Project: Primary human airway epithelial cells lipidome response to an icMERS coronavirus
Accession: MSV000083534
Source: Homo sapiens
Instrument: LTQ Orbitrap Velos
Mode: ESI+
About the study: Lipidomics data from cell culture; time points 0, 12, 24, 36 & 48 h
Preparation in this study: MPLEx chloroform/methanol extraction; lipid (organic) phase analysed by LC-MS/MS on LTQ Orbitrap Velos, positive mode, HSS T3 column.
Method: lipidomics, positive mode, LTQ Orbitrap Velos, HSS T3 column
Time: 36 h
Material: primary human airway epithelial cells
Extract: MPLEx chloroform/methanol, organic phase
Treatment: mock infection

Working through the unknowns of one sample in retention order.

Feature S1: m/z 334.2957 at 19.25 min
{"peak_list": {"95.0856": [443, "C7H11+"], "97.1012": [217, "C7H13+"], "109.1013": [507, "C8H13+"], "113.0597": [990, "C6H9O2+"], "123.1165": [280, "C9H15+"], "131.0702": [1000, "C6H11O3+"], "241.2731": 449, "306.1790": 348, "316.2845": [228, "C18H38NO3+ loss of H2O"], "317.2846": 523}}
Call: Ion formula probably C18H40NO4+. This spectrum alone may not be enough to confirm it. Confidence 0.64.

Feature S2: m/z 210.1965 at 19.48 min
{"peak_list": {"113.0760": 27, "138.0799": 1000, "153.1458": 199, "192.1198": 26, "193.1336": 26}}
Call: The ion is C12H24N3+. This scan alone may not settle the call. Some main peaks are unassigned, so the spectrum may be mixed.

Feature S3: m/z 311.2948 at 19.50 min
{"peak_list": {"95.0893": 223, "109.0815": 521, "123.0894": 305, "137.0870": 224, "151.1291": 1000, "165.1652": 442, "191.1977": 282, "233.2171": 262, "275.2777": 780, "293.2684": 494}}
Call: Ion formula probably C20H39O2+. Some main peaks are unassigned, so the spectrum may be mixed.

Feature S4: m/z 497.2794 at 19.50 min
{"peak_list": {"167.9794": 6, "385.1533": 7, "441.2163": [218, "C24H35NaO4P+ loss of C4H8"], "442.2195": 169, "497.2791": [1000, "precursor"]}}
Call: Likely formula C28H43O4P ([M+Na]+, ion C28H43NaO4P+). Class: Organic phosphoric acids and derivatives. This ion alone may not settle the call. Confidence 0.85.

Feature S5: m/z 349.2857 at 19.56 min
{"peak_list": {"109.0964": 108, "149.1639": 87, "151.1107": [95, "C10H15O+"], "191.1570": 112, "247.1647": 89, "289.2689": 87, "291.2738": 97, "293.2286": 119, "313.3216": 137, "331.2749": [1000, "C21H35N2O+ loss of H2O"]}}
Call: Ion formula probably C21H37N2O2+. Confidence 0.55.

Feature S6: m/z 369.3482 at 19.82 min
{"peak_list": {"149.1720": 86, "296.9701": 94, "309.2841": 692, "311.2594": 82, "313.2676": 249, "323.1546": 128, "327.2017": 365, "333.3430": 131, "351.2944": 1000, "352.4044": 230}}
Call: Ion formula probably C22H45N2O2+. This ion alone may not settle the call. Some main peaks are unassigned, so the spectrum may be mixed.

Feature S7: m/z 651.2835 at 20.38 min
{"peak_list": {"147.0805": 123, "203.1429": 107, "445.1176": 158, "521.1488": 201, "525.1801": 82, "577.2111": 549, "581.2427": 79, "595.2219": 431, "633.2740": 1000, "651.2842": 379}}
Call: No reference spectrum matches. No confident formula. Mass differences fit H2O to 633.2740, C4H8 to 595.2219.

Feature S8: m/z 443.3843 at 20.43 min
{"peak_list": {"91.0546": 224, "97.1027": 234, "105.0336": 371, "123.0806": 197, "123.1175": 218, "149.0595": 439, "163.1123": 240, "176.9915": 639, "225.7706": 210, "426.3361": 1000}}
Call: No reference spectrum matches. No confident formula. Low-mass fragments fit 163.1123 C11H15O+, 123.1175 C9H15+, 91.0546 C7H7+.

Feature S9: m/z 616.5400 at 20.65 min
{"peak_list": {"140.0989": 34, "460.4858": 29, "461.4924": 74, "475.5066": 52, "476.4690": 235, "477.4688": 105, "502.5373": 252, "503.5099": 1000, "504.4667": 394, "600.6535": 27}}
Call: Reads as inorganic or metal-containing ion. This scan alone may not settle the call. Confidence 0.73.

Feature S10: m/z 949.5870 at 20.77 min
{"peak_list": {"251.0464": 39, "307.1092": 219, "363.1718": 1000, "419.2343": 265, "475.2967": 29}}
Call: Ion formula probably C56H87O8P2+. Confidence 0.68.
Structure candidates for C28H43O4P [2M+H]+, most likely first: bis(2,4-ditert-butylphenyl) hydrogen phosphate, CC(C)(C)c1ccc(OP(=O)(O)Oc2ccc(C(C)(C)C)cc2C(C)(C)C)c(C(C)(C)C)c1 0.30 | none of these 0.70

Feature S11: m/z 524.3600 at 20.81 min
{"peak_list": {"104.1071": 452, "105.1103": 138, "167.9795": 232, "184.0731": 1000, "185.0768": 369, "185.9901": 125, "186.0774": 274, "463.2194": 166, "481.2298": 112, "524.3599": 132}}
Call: Ion formula probably C26H53NO7P+. What was isolated is the M+2 isotope of that ion. Confidence 0.77.

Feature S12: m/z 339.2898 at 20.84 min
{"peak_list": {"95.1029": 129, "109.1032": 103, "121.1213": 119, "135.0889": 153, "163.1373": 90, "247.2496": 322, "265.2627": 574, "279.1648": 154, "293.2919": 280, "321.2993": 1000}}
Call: The ion is C21H39O3+. This scan alone may not settle the call. Some main peaks are unassigned, so the spectrum may be mixed.

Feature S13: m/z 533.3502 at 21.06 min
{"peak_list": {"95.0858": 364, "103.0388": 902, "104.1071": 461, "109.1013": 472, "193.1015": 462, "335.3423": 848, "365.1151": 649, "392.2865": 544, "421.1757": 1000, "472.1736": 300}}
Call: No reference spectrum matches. No confident formula. Low-mass fragments fit 109.1013 C8H13+, 104.1071 C5H14NO+, 103.0388 C4H7O3+, 95.0858 C7H11+.

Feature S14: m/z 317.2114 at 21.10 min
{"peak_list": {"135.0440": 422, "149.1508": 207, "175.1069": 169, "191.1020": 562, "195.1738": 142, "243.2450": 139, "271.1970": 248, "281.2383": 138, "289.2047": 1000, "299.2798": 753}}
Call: The ion is C20H29O3+. This scan alone may not settle the call. Some main peaks are unassigned, so the spectrum may be mixed.

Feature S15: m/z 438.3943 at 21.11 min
{"peak_list": {"95.0857": [87, "C7H11+"], "109.1013": [91, "C8H13+"], "135.1168": [90, "C10H15+"], "179.1794": [76, "C13H23+"], "203.1788": [80, "C15H23+"], "257.2261": 120, "273.2209": 188, "285.2573": 109, "367.3357": [678, "C27H43+ loss of H9NO3"], "385.3463": [1000, "C27H45O+ loss of 2 H2O + NH3"]}}
Call: Likely formula C27H48O3 ([M+NH4]+, ion C27H52NO3+). Class: Steroids and steroid derivatives. Confidence 0.80.
Structure candidates for C27H48O3 [M+NH4]+, most likely first: Cholestane-3,5,6-triol, CC(C)CCCC(C)C1CCC2C3CC(O)C4(O)CC(O)CCC4(C)C3CCC12C 0.07 | 5beta-Cholestane-3beta,7alpha,25-triol, CC(CCCC(C)(C)O)C1CCC2C3C(O)CC4CC(O)CCC4(C)C3CCC12C 0.04 | 5beta-cholestane-3alpha,7alpha,12alpha-triol, CC(C)CCCC(C)C1CCC2C3C(O)CC4CC(O)CCC4(C)C3CC(O)C12C 0.04 | none of these 0.85

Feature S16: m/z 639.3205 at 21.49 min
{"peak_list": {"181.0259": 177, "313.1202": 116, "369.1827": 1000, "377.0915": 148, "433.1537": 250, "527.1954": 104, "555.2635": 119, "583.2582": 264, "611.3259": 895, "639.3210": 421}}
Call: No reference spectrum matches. No confident formula. Mass differences fit CO to 611.3259, C4H8 to 583.2582.

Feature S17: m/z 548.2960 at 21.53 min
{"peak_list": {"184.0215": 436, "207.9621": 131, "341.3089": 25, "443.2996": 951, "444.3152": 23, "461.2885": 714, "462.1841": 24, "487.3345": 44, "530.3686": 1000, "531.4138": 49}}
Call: The ion is C24H48NNaO9P+. This scan alone may not settle the call.

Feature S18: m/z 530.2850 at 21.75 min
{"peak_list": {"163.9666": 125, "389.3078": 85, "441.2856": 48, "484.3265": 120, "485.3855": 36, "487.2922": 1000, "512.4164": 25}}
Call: The ion is C24H46NNaO8P+. This scan alone may not settle the call. Some main peaks are unassigned, so the spectrum may be mixed.

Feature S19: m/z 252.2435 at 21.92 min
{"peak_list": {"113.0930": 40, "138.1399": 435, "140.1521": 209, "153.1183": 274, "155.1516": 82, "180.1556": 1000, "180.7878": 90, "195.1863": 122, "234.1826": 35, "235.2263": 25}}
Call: The ion is C15H30N3+. This scan alone may not settle the call. Some main peaks are unassigned, so the spectrum may be mixed.

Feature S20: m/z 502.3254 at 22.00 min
{"peak_list": {"104.1071": [423, "C5H14NO+"], "339.2896": 49, "441.2378": 59, "443.2531": [1000, "C21H41NaO6P+ loss of C3H9N"], "459.2477": 437, "502.3295": [94, "precursor"]}}
Call: Likely the lipid LPC O-16:1 (C24H50NO6P, [M+Na]+). Confidence 0.83.

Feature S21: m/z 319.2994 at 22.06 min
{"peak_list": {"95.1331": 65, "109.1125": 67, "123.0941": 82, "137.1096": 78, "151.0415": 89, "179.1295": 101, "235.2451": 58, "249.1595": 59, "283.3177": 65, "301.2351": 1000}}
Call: The ion is C22H39O+. This scan alone may not settle the call. Some main peaks are unassigned, so the spectrum may be mixed.

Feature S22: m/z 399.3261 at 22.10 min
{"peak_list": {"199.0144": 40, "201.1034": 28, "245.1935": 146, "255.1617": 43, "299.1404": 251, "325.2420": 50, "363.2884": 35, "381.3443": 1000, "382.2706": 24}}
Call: The ion is C27H43O2+. This scan alone may not settle the call. Some main peaks are unassigned, so the spectrum may be mixed.

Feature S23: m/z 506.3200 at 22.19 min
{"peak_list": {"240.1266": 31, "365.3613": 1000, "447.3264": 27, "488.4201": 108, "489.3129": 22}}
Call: The ion is C25H49NO7P+. This scan alone may not settle the call.

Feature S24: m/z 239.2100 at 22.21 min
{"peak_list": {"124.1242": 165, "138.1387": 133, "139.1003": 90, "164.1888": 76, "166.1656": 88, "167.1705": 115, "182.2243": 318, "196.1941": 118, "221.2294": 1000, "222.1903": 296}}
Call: The ion is C14H27N2O+. This scan alone may not settle the call. Some main peaks are unassigned, so the spectrum may be mixed.

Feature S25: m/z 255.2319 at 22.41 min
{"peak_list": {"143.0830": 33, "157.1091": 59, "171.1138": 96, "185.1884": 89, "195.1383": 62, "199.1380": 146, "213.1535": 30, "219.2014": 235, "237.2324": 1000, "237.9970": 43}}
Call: Ion formula probably C16H31O2+. This scan alone may not settle the call. Some main peaks are unassigned, so the spectrum may be mixed.

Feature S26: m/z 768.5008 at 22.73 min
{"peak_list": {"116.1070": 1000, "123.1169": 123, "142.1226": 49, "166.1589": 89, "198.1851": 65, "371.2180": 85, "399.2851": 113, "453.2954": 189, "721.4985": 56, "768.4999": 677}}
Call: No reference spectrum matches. No confident formula. Low-mass fragments fit 166.1589 C11H20N+, 123.1169 C9H15+.

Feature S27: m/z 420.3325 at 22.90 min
{"peak_list": {"171.1379": [784, "C10H19O2+"], "266.2842": [1000, "C18H36N+"]}}
Call: Ion formula probably C22H46NO6+. Confidence 0.65.

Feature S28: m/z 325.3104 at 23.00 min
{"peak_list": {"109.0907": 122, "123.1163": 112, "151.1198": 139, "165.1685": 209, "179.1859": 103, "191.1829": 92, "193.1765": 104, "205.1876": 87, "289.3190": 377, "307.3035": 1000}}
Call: The ion is C21H41O2+. This scan alone may not settle the call.

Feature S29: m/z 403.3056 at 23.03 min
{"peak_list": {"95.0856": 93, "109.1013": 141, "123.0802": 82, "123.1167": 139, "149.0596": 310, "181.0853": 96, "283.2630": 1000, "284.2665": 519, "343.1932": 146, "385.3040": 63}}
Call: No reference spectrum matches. No confident formula. Low-mass fragments fit 123.1167 C9H15+, 109.1013 C8H13+, 95.0856 C7H11+.

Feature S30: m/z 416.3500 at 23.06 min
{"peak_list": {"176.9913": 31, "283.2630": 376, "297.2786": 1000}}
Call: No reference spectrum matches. Tentative formulas, best first: C27H46NO2+, score 0.56. If right, neutral C27H45NO2, [M+H]+. Assuming C27H46NO2+: main product ions: 297.2786 C19H37O2+, 283.2630 C18H35O2+.
